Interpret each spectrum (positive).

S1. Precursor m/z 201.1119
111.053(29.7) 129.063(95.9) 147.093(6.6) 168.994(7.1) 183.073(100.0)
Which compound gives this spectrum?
Best ion formula, uncertain: C10H17O4+. A better scan would help confirm this. Much of the strong signal is not assigned to this ion. Observed at 6.6 min.

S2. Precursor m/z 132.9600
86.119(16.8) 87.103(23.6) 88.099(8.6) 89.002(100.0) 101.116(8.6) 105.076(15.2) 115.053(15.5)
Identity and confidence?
Reads as inorganic or metal-containing ion. A better scan would help confirm this. Observed at 6.6 min.

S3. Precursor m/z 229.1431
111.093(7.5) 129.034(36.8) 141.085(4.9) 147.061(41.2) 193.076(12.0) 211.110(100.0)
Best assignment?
The ion is C12H21O4+. A better scan would help confirm this. Much of the strong signal is not assigned to this ion. Observed at 6.6 min.

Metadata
Acquired on: LTQ Orbitrap Velos (Thermo Scientific)
Study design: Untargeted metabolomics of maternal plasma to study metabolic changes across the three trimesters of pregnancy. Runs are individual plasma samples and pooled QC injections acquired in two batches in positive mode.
This injection: run type: pooled QC
Title: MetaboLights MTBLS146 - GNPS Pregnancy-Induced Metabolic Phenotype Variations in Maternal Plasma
Keywords: Homo sapiens
